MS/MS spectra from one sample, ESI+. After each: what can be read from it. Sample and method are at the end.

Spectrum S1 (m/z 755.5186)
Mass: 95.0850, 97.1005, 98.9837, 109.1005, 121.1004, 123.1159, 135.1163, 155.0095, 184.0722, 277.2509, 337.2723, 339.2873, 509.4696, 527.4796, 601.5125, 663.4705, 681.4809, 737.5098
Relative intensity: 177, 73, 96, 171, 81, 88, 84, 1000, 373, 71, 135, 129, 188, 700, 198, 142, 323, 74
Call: Small ions: 123.1159 C9H15+, 109.1005 C8H13+, 95.0850 C7H11+. Retention 48.3 min.

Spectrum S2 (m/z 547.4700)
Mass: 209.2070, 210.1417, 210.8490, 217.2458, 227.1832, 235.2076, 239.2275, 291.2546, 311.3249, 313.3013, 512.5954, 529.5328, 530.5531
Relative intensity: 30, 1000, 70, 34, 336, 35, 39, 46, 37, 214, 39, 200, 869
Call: Ion formula probably C35H63O4+. This scan alone may not settle the call. Much of the strong signal is not assigned to this ion. Retention 44.9 min.

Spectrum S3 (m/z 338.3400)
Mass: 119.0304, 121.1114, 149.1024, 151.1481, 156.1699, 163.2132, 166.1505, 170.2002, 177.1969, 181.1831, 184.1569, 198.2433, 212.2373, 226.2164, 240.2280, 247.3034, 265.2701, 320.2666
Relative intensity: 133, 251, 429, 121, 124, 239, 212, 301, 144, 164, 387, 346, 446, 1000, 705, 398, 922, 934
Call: Fragments: 226.2164 C14H28NO+, 151.1481 C11H19+. Ion formula probably C22H44NO+. Retention 45.6 min.

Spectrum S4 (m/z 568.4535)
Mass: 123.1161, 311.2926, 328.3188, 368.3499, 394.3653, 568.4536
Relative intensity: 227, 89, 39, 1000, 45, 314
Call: Assigned ions: 368.3499 C23H46NO2+, 123.1161 C9H15+. C33H62NO6+; most likely C33H61NO6 as [M+H]+. No structure assigned. Retention 46.6 min.
Possible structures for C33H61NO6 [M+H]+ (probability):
- CCCCCCCCCCCCCCCCCC(=O)OCCN1C(C)(C)CC(OC(=O)CCC(=O)O)CC1(C)C (in silico), p=21%
- other, p=79%

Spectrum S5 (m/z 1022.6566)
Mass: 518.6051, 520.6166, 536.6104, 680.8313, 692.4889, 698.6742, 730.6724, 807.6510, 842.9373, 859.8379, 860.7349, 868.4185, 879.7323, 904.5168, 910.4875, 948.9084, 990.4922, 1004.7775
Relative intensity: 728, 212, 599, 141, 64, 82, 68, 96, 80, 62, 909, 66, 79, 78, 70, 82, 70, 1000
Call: Ion formula probably C52H96NO18+. This scan alone may not settle the call. Much of the strong signal is not assigned to this ion. Retention 48.9 min.

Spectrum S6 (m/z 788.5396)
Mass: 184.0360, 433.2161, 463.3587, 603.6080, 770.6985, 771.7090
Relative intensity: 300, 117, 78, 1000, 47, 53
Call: Peaks explained: 463.3587 C25H51O7+, 184.0360 C4H11NO5P+. Ion formula probably C42H79NO10P+. Retention 44.9 min.

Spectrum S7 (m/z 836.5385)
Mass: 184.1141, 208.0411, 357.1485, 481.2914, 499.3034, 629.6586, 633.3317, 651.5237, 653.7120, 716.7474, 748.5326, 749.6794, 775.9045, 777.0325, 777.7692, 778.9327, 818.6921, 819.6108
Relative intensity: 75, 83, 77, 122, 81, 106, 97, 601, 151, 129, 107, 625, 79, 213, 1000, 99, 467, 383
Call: Ion formula probably C46H79NO10P+. Much of the strong signal is not assigned to this ion. Retention 44.8 min.

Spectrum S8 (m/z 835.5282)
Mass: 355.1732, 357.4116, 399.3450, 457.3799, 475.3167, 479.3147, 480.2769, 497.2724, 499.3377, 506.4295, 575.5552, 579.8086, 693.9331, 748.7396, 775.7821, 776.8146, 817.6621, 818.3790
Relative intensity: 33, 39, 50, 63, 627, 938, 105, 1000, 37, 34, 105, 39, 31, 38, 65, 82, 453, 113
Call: Assigned ions: 497.2724 C26H41O9+, 479.3147 C31H43O4+, 399.3450 C24H47O4+. Ion formula probably C48H76NaO10+. Retention 47.9 min.

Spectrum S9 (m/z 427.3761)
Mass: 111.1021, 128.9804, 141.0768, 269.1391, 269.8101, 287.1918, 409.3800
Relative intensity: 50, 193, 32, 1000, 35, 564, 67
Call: The ion is C26H51O4+. This scan alone may not settle the call. Much of the strong signal is not assigned to this ion. Retention 48.7 min.

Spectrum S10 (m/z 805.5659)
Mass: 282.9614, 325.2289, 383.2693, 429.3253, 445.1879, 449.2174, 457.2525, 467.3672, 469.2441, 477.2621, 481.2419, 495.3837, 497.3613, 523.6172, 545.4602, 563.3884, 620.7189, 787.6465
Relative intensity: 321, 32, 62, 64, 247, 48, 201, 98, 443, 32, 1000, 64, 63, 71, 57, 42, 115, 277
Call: Ion formula probably C42H82N2O10P+. Retention 45.4 min.

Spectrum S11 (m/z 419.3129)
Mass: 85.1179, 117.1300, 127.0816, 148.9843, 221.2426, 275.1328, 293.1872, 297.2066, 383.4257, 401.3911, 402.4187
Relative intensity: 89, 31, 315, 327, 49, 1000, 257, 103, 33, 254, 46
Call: The ion is C26H43O4+. This scan alone may not settle the call. Much of the strong signal is not assigned to this ion. Retention 46.5 min.

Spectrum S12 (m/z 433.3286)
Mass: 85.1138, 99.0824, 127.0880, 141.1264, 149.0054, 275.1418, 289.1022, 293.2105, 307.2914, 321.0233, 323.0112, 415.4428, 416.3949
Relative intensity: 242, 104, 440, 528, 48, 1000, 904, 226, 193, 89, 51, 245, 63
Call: Ion formula probably C27H45O4+. This scan alone may not settle the call. Much of the strong signal is not assigned to this ion. Retention 46.4 min.

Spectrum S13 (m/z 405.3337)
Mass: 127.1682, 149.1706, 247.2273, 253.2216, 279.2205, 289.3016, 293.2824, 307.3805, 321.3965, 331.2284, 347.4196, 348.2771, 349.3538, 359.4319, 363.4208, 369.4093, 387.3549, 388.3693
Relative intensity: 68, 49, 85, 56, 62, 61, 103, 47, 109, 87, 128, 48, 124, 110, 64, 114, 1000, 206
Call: Ion formula probably C26H45O3+. This scan alone may not settle the call. Much of the strong signal is not assigned to this ion. Retention 46.1 min.

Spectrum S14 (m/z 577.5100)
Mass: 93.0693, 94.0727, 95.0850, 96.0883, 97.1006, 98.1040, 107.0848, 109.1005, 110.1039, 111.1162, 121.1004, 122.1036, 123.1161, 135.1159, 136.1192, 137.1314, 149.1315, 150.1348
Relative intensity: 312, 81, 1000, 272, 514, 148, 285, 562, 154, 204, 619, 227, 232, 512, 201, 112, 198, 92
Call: Small ions: 121.1004 C9H13+, 109.1005 C8H13+, 95.0850 C7H11+. Retention 46.9 min.

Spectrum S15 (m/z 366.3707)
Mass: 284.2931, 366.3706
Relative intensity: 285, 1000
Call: Ion formula probably C24H48NO+. This scan alone may not settle the call. Retention 46.5 min.

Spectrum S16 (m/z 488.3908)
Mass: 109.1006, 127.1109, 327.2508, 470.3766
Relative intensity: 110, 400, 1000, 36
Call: Peaks explained: 327.2508 C19H35O4+, 127.1109 C8H15O+. Ion formula probably C27H54NO6+. Retention 46.3 min.

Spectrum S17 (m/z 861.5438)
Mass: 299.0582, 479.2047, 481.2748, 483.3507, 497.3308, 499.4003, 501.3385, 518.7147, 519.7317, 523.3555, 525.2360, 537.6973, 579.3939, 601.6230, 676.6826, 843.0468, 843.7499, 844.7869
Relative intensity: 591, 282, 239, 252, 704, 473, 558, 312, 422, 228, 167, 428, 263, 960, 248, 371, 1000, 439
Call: Ion formula probably C45H82O13P+. This ion alone may not settle the call. Retention 48.8 min.

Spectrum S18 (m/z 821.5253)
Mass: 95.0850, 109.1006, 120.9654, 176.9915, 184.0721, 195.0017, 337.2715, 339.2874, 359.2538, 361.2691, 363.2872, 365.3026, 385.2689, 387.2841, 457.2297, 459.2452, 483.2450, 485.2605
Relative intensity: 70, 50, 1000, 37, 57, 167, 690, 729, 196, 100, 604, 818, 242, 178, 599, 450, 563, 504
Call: Fragment formulas: 365.3026 C23H41O3+, 339.2874 C21H39O3+. Ion formula probably C44H79NaO10P+. Retention 48.8 min.

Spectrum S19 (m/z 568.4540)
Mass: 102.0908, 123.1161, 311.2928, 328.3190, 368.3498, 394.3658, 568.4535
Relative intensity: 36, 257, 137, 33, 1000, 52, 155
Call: Fragments: 368.3498 C23H46NO2+, 311.2928 C20H39O2+, 123.1161 C9H15+. C33H62NO6+; most likely C33H61NO6 as [M+H]+. No structure assigned. Retention 45.6 min.
Possible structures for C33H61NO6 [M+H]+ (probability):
- CCCCCCCCCCCCCCCCCC(=O)OCCN1C(C)(C)CC(OC(=O)CCC(=O)O)CC1(C)C (in silico), p=21%
- other, p=79%

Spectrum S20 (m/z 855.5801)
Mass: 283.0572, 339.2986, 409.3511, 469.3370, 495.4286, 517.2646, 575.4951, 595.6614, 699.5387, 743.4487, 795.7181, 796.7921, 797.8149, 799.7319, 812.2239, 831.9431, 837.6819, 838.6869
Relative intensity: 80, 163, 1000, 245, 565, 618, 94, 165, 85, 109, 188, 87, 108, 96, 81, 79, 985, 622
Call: C46H84N2O10P+; most likely C46H80NO10P as [M+NH4]+. No structure assigned. This scan alone may not settle the call. Retention 48.1 min.

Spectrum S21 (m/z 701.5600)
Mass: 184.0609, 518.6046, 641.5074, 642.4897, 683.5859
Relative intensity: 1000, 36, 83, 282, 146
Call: Ion formula probably C39H78N2O6P+. This scan alone may not settle the call. Retention 48.7 min.

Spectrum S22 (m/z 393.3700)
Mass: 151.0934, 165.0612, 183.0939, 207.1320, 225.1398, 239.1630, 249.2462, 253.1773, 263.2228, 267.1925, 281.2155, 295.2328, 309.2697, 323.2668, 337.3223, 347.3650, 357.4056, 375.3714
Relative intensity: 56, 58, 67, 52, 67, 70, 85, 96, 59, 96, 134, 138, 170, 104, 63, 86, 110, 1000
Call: Ion formula probably C26H49O2+. This scan alone may not settle the call. Much of the strong signal is not assigned to this ion. Retention 47.9 min.

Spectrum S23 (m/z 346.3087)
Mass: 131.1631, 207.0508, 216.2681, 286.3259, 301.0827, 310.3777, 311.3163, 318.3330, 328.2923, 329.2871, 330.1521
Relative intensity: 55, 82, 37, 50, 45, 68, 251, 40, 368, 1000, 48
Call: Ion formula probably C23H40NO+. This scan alone may not settle the call. Retention 45.7 min.

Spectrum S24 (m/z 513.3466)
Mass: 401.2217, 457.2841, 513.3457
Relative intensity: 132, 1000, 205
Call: Mass differences fit C4H8 to 457.2841. Main product ions: 457.2841 C28H42O3P+, 401.2217 C24H34O3P+. Ion formula probably C32H50O3P+. Retention 45.7 min.
Possible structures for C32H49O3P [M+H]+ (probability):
- CC(C)COp1oc2c(C(C)(C)C)cc(C(C)(C)C)cc2c2cc(C(C)(C)C)cc(C(C)(C)C)c2o1, p=12%
- CCCCOp1oc2c(C(C)(C)C)cc(C(C)(C)C)cc2c2cc(C(C)(C)C)cc(C(C)(C)C)c2o1 (in silico), p=8%
- CC(C)COp1oc2c(CC(C)C)cc(CC(C)C)cc2c2cc(CC(C)C)cc(CC(C)C)c2o1, p=4%
- other, p=76%

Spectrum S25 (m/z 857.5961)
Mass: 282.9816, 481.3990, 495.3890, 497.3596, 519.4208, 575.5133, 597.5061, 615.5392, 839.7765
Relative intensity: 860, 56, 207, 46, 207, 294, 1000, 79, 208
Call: A weak lead: PS 40:4, C46H82NO10P, [M+NH4]+. Retention 49.1 min.

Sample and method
Organism: Homo sapiens
Mass spectrometer: LTQ Orbitrap Velos
Extract: MPLEx chloroform/methanol, lipid phase
Material: primary human airway epithelial cells
Time: 48 h
Treatment: icMERS-CoV infection
Method: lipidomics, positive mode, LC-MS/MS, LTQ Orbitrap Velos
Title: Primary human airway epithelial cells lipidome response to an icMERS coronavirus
